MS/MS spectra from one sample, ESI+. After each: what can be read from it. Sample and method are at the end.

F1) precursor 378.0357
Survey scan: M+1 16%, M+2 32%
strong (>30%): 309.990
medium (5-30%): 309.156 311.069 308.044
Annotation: Reads as inorganic or metal-containing ion. This scan alone may not settle the call. tR 48.9 min. Energy setting: 35.

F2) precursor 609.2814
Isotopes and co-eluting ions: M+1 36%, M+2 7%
strong (>30%): 449.177 398.242 448.162 [C22H26NO9+] 397.191 [C26H25N2O2+] 578.243 [C32H36NO9+ loss of CH5N]
medium (5-30%): 195.052 [C6H11O7+] 366.227 [C20H32NO5+] 369.139 437.214 436.245 365.204 368.174 236.149 [C10H22NO5+] 196.176
weak (<5%): 577.284 592.264 593.289 237.244 435.431 224.084 174.166 434.215 337.289 414.360 349.293 561.198 192.064 348.390
Annotation: Tentatively Reserpine, COC(=O)C1C2CC3c4[nH]c5cc(OC)ccc5c4CCN3CC2CC(OC(=O)c2cc(OC)c(OC)c(OC)c2)C1OC (C33H40N2O9, [M+H]+). This scan alone may not settle the call. tR 48.9 min. Energy setting: 35.
Ranked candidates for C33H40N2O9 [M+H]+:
- Reserpine, COC(=O)C1C2CC3c4[nH]c5cc(OC)ccc5c4CCN3CC2CC(OC(=O)c2cc(OC)c(OC)c(OC)c2)C1OC 52%
- Methoserpidine, COC(=O)C1C2CC3c4[nH]c5ccc(OC)cc5c4CCN3CC2CC(OC(=O)c2cc(OC)c(OC)c(OC)c2)C1OC 17%
- something else 31%

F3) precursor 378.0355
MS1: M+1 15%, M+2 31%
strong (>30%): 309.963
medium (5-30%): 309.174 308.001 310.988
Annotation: Reads as inorganic or metal-containing ion. This scan alone may not settle the call. tR 48.9 min. Energy setting: 35.

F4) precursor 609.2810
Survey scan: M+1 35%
strong (>30%): 398.219 [C20H32NO7+] 449.220 448.197 [C23H30NO8+] 397.251 578.272
medium (5-30%): 195.080 [C14H11O+] 366.314 437.222 369.245 236.138 436.177 [C25H26NO6+] 365.197 [C20H29O6+] 196.210 577.416 368.247
weak (<5%): 593.273 592.216 237.190 381.227 174.183 367.329 337.257 435.246 224.183 561.301 434.240 414.407 349.268
Annotation: Tentatively Reserpine, COC(=O)C1C2CC3c4[nH]c5cc(OC)ccc5c4CCN3CC2CC(OC(=O)c2cc(OC)c(OC)c(OC)c2)C1OC (C33H40N2O9, [M+H]+). This scan alone may not settle the call. tR 48.9 min. Energy setting: 35.
Ranked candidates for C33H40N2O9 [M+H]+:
- Reserpine, COC(=O)C1C2CC3c4[nH]c5cc(OC)ccc5c4CCN3CC2CC(OC(=O)c2cc(OC)c(OC)c(OC)c2)C1OC 52%
- Methoserpidine, COC(=O)C1C2CC3c4[nH]c5ccc(OC)cc5c4CCN3CC2CC(OC(=O)c2cc(OC)c(OC)c(OC)c2)C1OC 7%
- something else 41%

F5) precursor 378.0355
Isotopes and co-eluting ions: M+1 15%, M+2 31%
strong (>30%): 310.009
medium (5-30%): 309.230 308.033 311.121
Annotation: Reads as inorganic or metal-containing ion. This scan alone may not settle the call. tR 49.0 min. Energy setting: 35.

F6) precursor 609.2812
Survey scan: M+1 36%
strong (>30%): 398.209 449.193 448.229 397.200 578.246
medium (5-30%): 195.040 [C8H7N2O4+] 366.227 [C20H32NO5+] 437.265 365.368 369.203 436.197 [C22H30NO8+] 577.392 368.248 236.166 [C14H22NO2+] 196.115
weak (<5%): 592.299 593.342 435.171 223.988 337.187 237.270 434.104 174.025 381.315 560.387 192.062 349.312 413.371
Annotation: Tentatively Reserpine, COC(=O)C1C2CC3c4[nH]c5cc(OC)ccc5c4CCN3CC2CC(OC(=O)c2cc(OC)c(OC)c(OC)c2)C1OC (C33H40N2O9, [M+H]+). This scan alone may not settle the call. tR 49.0 min. Energy setting: 35.
Ranked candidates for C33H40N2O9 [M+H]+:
- Reserpine, COC(=O)C1C2CC3c4[nH]c5cc(OC)ccc5c4CCN3CC2CC(OC(=O)c2cc(OC)c(OC)c(OC)c2)C1OC 52%
- Methoserpidine, COC(=O)C1C2CC3c4[nH]c5ccc(OC)cc5c4CCN3CC2CC(OC(=O)c2cc(OC)c(OC)c(OC)c2)C1OC 17%
- something else 31%

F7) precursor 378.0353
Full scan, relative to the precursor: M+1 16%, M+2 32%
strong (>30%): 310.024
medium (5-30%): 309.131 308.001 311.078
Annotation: Reads as inorganic or metal-containing ion. This scan alone may not settle the call. tR 49.0 min. Energy setting: 35.

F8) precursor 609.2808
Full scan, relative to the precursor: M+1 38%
strong (>30%): 449.229 398.236 397.193 448.227 [C31H30NO2+] 578.236 [C32H36NO9+ loss of CH5N]
medium (5-30%): 195.042 [C13H7O2+] 437.241 366.269 369.320 436.236 365.225 236.200 [C15H26NO+] 368.235 [C27H30N+] 196.073
weak (<5%): 593.385 592.257 [C33H38NO9+ loss of NH3] 237.211 577.272 435.407 224.129 337.300 434.167 381.247 192.178 349.341 348.320 367.253 175.204
Annotation: Tentatively Reserpine, COC(=O)C1C2CC3c4[nH]c5cc(OC)ccc5c4CCN3CC2CC(OC(=O)c2cc(OC)c(OC)c(OC)c2)C1OC (C33H40N2O9, [M+H]+). This scan alone may not settle the call. tR 49.0 min. Energy setting: 35.
Ranked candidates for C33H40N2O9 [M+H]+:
- Reserpine, COC(=O)C1C2CC3c4[nH]c5cc(OC)ccc5c4CCN3CC2CC(OC(=O)c2cc(OC)c(OC)c(OC)c2)C1OC 52%
- Methoserpidine, COC(=O)C1C2CC3c4[nH]c5ccc(OC)cc5c4CCN3CC2CC(OC(=O)c2cc(OC)c(OC)c(OC)c2)C1OC 17%
- something else 31%

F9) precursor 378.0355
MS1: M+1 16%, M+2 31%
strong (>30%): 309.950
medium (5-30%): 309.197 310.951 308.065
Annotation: Reads as inorganic or metal-containing ion. This scan alone may not settle the call. tR 49.0 min. Energy setting: 35.

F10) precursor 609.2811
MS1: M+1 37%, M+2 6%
strong (>30%): 398.226 449.294 448.207 397.229 [C27H29N2O+] 578.240 [C32H36NO9+ loss of CH5N]
medium (5-30%): 195.048 366.231 436.228 [C30H30NO2+] 437.213 [C30H29O3+] 368.250 369.324 365.395 236.117 577.391 196.066
weak (<5%): 435.243 [C30H31N2O+] 593.261 592.311 224.089 337.232 174.104 561.324 192.184 237.185 349.255 399.073 336.228 348.202
Annotation: Ion formula probably C33H41N2O9+. This scan alone may not settle the call. tR 49.0 min. Energy setting: 35.

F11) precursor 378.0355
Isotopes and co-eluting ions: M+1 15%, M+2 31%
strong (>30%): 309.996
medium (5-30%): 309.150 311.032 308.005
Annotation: Reads as inorganic or metal-containing ion. This scan alone may not settle the call. tR 49.1 min. Energy setting: 35.

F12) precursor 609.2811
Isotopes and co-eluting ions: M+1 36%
strong (>30%): 449.181 [C23H29O9+] 398.217 [C20H32NO7+] 448.196 [C23H30NO8+] 397.207 578.291
medium (5-30%): 195.041 [C8H7N2O4+] 437.183 [C22H29O9+] 366.181 436.295 368.388 369.319 365.171 [C18H25N2O6+] 196.184 236.153 577.259 [C32H37N2O8+ loss of CH4O]
weak (<5%): 592.296 237.257 174.091 435.284 593.308 337.234 224.089 175.155 561.286 349.228 404.255 367.413 399.285
Annotation: Tentatively Reserpine, COC(=O)C1C2CC3c4[nH]c5cc(OC)ccc5c4CCN3CC2CC(OC(=O)c2cc(OC)c(OC)c(OC)c2)C1OC (C33H40N2O9, [M+H]+). tR 49.1 min. Energy setting: 35.
Ranked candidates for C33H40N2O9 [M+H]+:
- Reserpine, COC(=O)C1C2CC3c4[nH]c5cc(OC)ccc5c4CCN3CC2CC(OC(=O)c2cc(OC)c(OC)c(OC)c2)C1OC 62%
- Methoserpidine, COC(=O)C1C2CC3c4[nH]c5ccc(OC)cc5c4CCN3CC2CC(OC(=O)c2cc(OC)c(OC)c(OC)c2)C1OC 7%
- something else 31%

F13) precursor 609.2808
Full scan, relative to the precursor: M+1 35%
strong (>30%): 398.204 449.218 [C24H33O8+] 448.215 397.186 [C20H29O8+] 578.127
medium (5-30%): 195.114 [C10H15N2O2+] 437.164 [C25H25O7+] 366.298 436.206 369.148 368.154 236.117 365.293 [C25H37N2+] 196.222
weak (<5%): 592.381 593.186 237.201 337.296 435.228 414.321 367.263 224.100 349.252 381.246 405.157 561.360 434.177 174.161
Annotation: Tentatively Reserpine, COC(=O)C1C2CC3c4[nH]c5cc(OC)ccc5c4CCN3CC2CC(OC(=O)c2cc(OC)c(OC)c(OC)c2)C1OC (C33H40N2O9, [M+H]+). This scan alone may not settle the call. tR 49.1 min. Energy setting: 35.
Ranked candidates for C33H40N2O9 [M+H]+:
- Reserpine, COC(=O)C1C2CC3c4[nH]c5cc(OC)ccc5c4CCN3CC2CC(OC(=O)c2cc(OC)c(OC)c(OC)c2)C1OC 52%
- Methoserpidine, COC(=O)C1C2CC3c4[nH]c5ccc(OC)cc5c4CCN3CC2CC(OC(=O)c2cc(OC)c(OC)c(OC)c2)C1OC 7%
- something else 41%

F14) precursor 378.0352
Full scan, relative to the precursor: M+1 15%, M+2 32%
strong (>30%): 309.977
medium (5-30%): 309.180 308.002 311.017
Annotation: Reads as inorganic or metal-containing ion. This scan alone may not settle the call. tR 49.1 min. Energy setting: 35.

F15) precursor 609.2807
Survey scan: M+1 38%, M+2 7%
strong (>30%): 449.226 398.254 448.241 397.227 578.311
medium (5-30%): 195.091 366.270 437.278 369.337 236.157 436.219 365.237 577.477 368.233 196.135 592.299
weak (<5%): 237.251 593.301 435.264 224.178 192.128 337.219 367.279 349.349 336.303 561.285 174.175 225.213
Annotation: Ion formula probably C33H41N2O9+. This scan alone may not settle the call. tR 49.1 min. Energy setting: 35.

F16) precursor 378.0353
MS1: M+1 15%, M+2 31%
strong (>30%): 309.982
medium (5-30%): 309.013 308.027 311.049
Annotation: Reads as inorganic or metal-containing ion. This scan alone may not settle the call. tR 49.1 min. Energy setting: 35.

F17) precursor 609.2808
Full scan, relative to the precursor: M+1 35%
strong (>30%): 398.222 449.223 [C30H29N2O2+] 448.181 397.169 578.241 [C32H36NO9+ loss of CH5N]
medium (5-30%): 195.096 [C6H15N2O5+] 437.153 [C20H25N2O9+] 436.014 366.254 369.306 368.255 577.408 365.228 236.143 [C17H18N+]
weak (<5%): 592.329 196.206 [C13H26N+] 237.120 224.163 434.239 591.494 174.160 192.137 414.358 593.452 349.195 399.362 175.112 337.195
Annotation: Tentatively Reserpine, COC(=O)C1C2CC3c4[nH]c5cc(OC)ccc5c4CCN3CC2CC(OC(=O)c2cc(OC)c(OC)c(OC)c2)C1OC (C33H40N2O9, [M+H]+). This scan alone may not settle the call. tR 49.2 min. Energy setting: 35.
Ranked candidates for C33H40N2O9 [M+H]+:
- Reserpine, COC(=O)C1C2CC3c4[nH]c5cc(OC)ccc5c4CCN3CC2CC(OC(=O)c2cc(OC)c(OC)c(OC)c2)C1OC 52%
- Methoserpidine, COC(=O)C1C2CC3c4[nH]c5ccc(OC)cc5c4CCN3CC2CC(OC(=O)c2cc(OC)c(OC)c(OC)c2)C1OC 5%
- something else 43%

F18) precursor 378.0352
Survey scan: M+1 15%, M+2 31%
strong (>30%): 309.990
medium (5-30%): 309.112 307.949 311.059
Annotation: Reads as inorganic or metal-containing ion. This scan alone may not settle the call. tR 49.2 min. Energy setting: 35.

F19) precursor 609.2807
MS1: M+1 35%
strong (>30%): 449.224 [C30H29N2O2+] 398.246 [C28H32NO+] 448.242 397.231 578.287
medium (5-30%): 195.029 [C9H7O5+] 366.221 [C27H28N+] 437.279 [C27H37N2O3+] 369.268 436.164 368.250 365.233 [C21H33O5+] 236.145 [C17H18N+] 196.144 592.249 [C33H38NO9+ loss of NH3] 577.380
weak (<5%): 593.235 435.234 337.218 237.263 174.099 223.997 381.257 349.253 380.287 348.291 561.359 414.405
Annotation: Tentatively Reserpine, COC(=O)C1C2CC3c4[nH]c5cc(OC)ccc5c4CCN3CC2CC(OC(=O)c2cc(OC)c(OC)c(OC)c2)C1OC (C33H40N2O9, [M+H]+). This scan alone may not settle the call. tR 49.2 min. Energy setting: 35.
Ranked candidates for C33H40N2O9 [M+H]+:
- Reserpine, COC(=O)C1C2CC3c4[nH]c5cc(OC)ccc5c4CCN3CC2CC(OC(=O)c2cc(OC)c(OC)c(OC)c2)C1OC 52%
- Methoserpidine, COC(=O)C1C2CC3c4[nH]c5ccc(OC)cc5c4CCN3CC2CC(OC(=O)c2cc(OC)c(OC)c(OC)c2)C1OC 12%
- something else 36%

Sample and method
Listed for the study as a whole: Jatropha curcas, blank sample
Acquired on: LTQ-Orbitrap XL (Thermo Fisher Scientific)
Sample: isolate: KDRI2022_SE15_JC0004; organism: Jatropha curcas; dev stage: stage 4
Title: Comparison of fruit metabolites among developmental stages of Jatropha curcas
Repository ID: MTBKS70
